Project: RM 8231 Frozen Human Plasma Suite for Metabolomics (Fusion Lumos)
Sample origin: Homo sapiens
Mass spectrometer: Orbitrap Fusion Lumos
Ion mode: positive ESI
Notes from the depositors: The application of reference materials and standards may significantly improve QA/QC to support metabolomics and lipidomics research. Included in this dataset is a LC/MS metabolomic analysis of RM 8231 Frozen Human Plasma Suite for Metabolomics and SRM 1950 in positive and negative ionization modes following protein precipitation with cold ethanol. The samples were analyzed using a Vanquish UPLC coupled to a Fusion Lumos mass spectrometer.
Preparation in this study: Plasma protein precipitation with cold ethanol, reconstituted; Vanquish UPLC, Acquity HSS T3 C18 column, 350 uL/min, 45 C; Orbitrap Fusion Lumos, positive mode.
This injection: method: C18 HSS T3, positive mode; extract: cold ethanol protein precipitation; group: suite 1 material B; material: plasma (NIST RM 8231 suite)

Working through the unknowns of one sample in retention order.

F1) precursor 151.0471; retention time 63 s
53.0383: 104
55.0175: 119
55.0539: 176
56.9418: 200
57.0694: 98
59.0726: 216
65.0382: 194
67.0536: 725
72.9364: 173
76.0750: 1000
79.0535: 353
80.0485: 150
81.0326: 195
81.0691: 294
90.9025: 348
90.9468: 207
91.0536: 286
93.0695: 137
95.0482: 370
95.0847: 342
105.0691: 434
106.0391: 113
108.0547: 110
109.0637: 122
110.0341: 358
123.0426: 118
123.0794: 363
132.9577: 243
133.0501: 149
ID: The ion is C5H8N2NaO2+. Another ion of the same compound would help confirm this.

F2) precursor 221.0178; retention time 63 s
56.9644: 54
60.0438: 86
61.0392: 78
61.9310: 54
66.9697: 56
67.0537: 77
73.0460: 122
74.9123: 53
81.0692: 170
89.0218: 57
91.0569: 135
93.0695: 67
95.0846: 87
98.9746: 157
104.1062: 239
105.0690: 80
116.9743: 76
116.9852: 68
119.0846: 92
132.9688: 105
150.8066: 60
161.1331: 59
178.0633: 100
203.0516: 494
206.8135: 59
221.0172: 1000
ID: The ion is C5H11NaO6P+. Possibly formed in the source.

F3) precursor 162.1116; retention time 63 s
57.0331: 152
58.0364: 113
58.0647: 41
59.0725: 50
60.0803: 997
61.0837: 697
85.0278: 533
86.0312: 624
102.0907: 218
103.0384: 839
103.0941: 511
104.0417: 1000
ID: The ion is C7H16NO3+. Much of the strong signal is not assigned to this ion.

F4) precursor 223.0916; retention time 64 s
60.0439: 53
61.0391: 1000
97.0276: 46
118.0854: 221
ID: Tentatively NC(=O)NC1OC(CO)C(O)C(O)C1O (C7H14N2O6, [M+H]+). Likely class: Organooxygen compounds. Estimated probability 0.68.
Ranked candidates for C7H14N2O6 [M+H]+: NC(=O)NC1OC(CO)C(O)C(O)C1O 68%; N=C(N)OC1OC(CO)C(O)C(O)C1O (in silico) 3%; none of these 29%
Assigned peaks: m/z 118.0854 C5H12NO2+ (C2H3NO4 lost); m/z 97.0276 C5H5O2+ (C2H10N2O4 lost); m/z 60.0439 C2H6NO+ (C5H9NO5 lost)

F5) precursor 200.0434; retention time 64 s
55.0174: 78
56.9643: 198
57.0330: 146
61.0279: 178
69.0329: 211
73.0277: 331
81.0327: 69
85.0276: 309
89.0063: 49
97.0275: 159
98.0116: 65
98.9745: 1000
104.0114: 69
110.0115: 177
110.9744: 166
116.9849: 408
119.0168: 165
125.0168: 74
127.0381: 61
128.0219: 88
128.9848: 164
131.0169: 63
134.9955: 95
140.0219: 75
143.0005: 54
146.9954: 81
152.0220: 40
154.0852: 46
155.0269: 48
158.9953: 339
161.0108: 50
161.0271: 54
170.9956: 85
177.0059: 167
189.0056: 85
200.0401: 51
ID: Reads as calcium adduct ion (CaC4H13N2O3Na+). Estimated probability 0.63.

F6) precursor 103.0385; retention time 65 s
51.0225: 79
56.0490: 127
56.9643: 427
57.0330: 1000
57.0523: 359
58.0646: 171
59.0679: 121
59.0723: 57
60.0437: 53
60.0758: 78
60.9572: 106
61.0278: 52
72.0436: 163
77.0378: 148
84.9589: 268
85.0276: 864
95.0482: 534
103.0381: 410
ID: The ion is C4H7O3+. Possibly formed in the source.

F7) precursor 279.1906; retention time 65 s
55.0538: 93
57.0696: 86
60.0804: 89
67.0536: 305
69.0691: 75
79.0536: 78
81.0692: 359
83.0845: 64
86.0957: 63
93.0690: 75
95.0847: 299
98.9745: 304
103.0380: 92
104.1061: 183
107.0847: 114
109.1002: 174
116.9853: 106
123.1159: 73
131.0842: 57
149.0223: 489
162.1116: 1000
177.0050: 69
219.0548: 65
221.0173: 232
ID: Low-mass fragments fit 162.1116 C7H16NO3+, 123.1159 C9H15+, 109.1002 C8H13+, 104.1061 C5H14NO+, 103.0380 C4H7O3+, 95.0847 C7H11+, 86.0957 C5H12N+, 83.0845 C6H11+, 81.0692 C6H9+, 79.0536 C6H7+, 69.0691 C5H9+, 67.0536 C5H7+, 60.0804 C3H10N+, 57.0696 C4H9+, 55.0538 C4H7+. Often a marker: 104.1061 (choline); isomers are possible.

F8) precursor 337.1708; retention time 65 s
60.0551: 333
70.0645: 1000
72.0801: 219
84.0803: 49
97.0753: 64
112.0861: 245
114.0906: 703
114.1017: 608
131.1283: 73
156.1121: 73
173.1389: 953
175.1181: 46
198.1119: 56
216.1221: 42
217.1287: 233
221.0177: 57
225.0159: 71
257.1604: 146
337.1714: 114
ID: Best ion formula, uncertain: C12H25N4O7+. Estimated probability 0.64.
Assigned peaks: m/z 337.1714 precursor; m/z 217.1287 C8H17N4O3+ (C4H8O4 lost); m/z 216.1221 C10H18NO4+ (C2H7N3O3 lost); m/z 175.1181 C6H15N4O2+ (C6H10O5 lost); m/z 173.1389 C7H17N4O+ (C5H8O6 lost); m/z 156.1121 C7H14N3O+ (C5H11NO6 lost); m/z 131.1283 C5H15N4+; m/z 114.1017 C5H12N3+; m/z 114.0906 C6H12NO+; m/z 112.0861 C5H10N3+; m/z 97.0753 C5H9N2+; m/z 84.0803 C5H10N+; m/z 72.0801 C4H10N+; m/z 70.0645 C4H8N+

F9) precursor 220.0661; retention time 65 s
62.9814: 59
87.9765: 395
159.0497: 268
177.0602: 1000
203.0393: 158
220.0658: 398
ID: Precursor loses NH3 to 203.0393, HNCO to 177.0602.

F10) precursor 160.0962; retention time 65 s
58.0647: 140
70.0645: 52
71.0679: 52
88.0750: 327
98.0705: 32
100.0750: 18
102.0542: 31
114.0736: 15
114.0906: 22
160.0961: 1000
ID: Tentatively Betonicine, C[N+]1(C)CC(O)CC1C(=O)[O-] (C7H13NO3, [M+H]+). Estimated probability 0.68.
Ranked candidates for C7H13NO3 [M+H]+: Betonicine, C[N+]1(C)CC(O)CC1C(=O)[O-] 68%; none of these 32%
Assigned peaks: m/z 160.0961 precursor; m/z 114.0906 C6H12NO+ (CH2O2 lost); m/z 102.0542 C4H8NO2+ (C3H6O lost); m/z 100.0750 C5H10NO+ (C2H4O2 lost); m/z 88.0750 C4H10NO+ (C3H4O2 lost); m/z 70.0645 C4H8N+ (C3H6O3 lost); m/z 58.0647 C3H8N+ (C4H6O3 lost)

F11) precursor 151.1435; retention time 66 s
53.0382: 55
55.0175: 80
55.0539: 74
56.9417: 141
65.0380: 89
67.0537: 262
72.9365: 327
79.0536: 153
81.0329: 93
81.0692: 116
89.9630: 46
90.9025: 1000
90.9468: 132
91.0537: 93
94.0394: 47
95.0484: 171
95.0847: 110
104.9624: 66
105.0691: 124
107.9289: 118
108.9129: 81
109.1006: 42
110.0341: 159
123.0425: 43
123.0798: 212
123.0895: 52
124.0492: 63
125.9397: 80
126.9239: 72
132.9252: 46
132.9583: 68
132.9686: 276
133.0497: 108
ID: The ion is C6H19N2O2+. A better scan would help confirm this. Much of the strong signal is not assigned to this ion.

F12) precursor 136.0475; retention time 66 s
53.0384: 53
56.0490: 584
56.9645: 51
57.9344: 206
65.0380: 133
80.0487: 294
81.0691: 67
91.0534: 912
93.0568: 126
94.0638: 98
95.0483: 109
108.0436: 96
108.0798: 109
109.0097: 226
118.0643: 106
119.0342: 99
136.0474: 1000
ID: Best ion formula, uncertain: C4H7N3NaO+. Another ion of the same compound would help confirm this.

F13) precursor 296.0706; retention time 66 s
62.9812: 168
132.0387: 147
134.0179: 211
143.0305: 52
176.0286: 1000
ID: Ranked ion formulas (unconfirmed): C10H19NO5PS+ (score 0.17, explains 64%). Precursor loses C6H10O5 to 134.0179.

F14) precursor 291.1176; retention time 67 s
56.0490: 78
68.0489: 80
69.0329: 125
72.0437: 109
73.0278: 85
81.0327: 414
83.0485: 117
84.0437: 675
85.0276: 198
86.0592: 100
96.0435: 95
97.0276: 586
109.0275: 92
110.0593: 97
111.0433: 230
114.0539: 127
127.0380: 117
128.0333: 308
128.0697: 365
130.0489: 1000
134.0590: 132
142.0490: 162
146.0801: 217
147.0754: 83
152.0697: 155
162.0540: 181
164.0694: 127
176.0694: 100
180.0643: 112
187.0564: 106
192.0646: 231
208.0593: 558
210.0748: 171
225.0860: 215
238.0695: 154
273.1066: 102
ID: Likely formula C11H18N2O7 ([M+H]+, ion C11H19N2O7+). Likely class: Carboxylic acids and derivatives. Estimated probability 0.71.
Ranked candidates: Chrysopine, NC(=O)CCC1NCC2(OCC(O)C(O)C2O)OC1=O as [M+H]+ 23%; NC(=O)CCC(NCC(=O)C(O)C(O)C(O)CO)C(=O)O as [M+H-H2O]+ 22%; none of these 55%
Assigned peaks: m/z 273.1066 C11H17N2O6+ (H2O lost); m/z 238.0695 C11H12NO5+ (2 H2O + NH3 lost); m/z 225.0860 C10H13N2O4+ (CH6O3 lost); m/z 210.0748 C10H12NO4+ (CH7NO3 lost); m/z 208.0593 C10H10NO4+ (CH9NO3 lost); m/z 192.0646 C10H10NO3+ (CH9NO4 lost); m/z 180.0643 C9H10NO3+ (C2H9NO4 lost); m/z 176.0694 C10H10NO2+ (CH9NO5 lost); m/z 164.0694 C9H10NO2+ (C2H9NO5 lost); m/z 162.0540 C9H8NO2+ (C2H11NO5 lost); m/z 152.0697 C8H10NO2+ (C3H9NO5 lost); m/z 147.0754 C5H11N2O3+ (C6H8O4 lost); m/z 146.0801 C6H12NO3+ (C5H7NO4 lost); m/z 142.0490 C6H8NO3+ (C5H11NO4 lost); m/z 134.0590 C8H8NO+ (C3H11NO6 lost); m/z 130.0489 C5H8NO3+ (C6H11NO4 lost); m/z 128.0697 C6H10NO2+ (C5H9NO5 lost); m/z 128.0333 C5H6NO3+ (C6H13NO4 lost); m/z 127.0380 C6H7O3+ (C5H12N2O4 lost); m/z 114.0539 C5H8NO2+ (C6H11NO5 lost); m/z 111.0433 C6H7O2+ (C5H12N2O5 lost); m/z 110.0593 C6H8NO+ (C5H11NO6 lost); m/z 109.0275 C6H5O2+ (C5H14N2O5 lost); m/z 97.0276 C5H5O2+ (C6H14N2O5 lost); m/z 96.0435 C5H6NO+ (C6H13NO6 lost); m/z 86.0592 C4H8NO+; m/z 85.0276 C4H5O2+; m/z 84.0437 C4H6NO+; m/z 83.0485 C5H7O+; m/z 81.0327 C5H5O+; m/z 73.0278 C3H5O2+; m/z 72.0437 C3H6NO+; m/z 69.0329 C4H5O+; m/z 68.0489 C4H6N+; m/z 56.0490 C3H6N+

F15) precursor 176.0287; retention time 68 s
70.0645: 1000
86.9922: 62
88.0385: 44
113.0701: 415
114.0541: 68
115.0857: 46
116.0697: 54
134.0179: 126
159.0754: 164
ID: Precursor loses C2H2O to 134.0179.

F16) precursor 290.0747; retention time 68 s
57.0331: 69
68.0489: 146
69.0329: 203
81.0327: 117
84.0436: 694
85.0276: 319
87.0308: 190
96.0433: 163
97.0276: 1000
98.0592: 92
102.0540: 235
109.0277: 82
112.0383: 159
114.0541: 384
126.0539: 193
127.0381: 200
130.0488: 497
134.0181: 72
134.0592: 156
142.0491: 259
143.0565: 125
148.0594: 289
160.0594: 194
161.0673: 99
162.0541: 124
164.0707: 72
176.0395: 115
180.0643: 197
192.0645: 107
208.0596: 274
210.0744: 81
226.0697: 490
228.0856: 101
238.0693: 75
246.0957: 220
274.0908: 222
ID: Low-mass fragments fit 160.0594 C6H10NO4+, 148.0594 C5H10NO4+, 142.0491 C6H8NO3+, 130.0488 C5H8NO3+, 127.0381 C6H7O3+, 126.0539 C6H8NO2+, 114.0541 C5H8NO2+, 112.0383 C5H6NO2+, 109.0277 C6H5O2+, 102.0540 C4H8NO2+, 98.0592 C5H8NO+, 97.0276 C5H5O2+, 96.0433 C5H6NO+, 85.0276 C4H5O2+, 84.0436 C4H6NO+, 81.0327 C5H5O+, 69.0329 C4H5O+, 68.0489 C4H6N+, 57.0331 C3H5O+. Often a marker: 84.0436 (glutamate or glutamine fragment); isomers are possible.
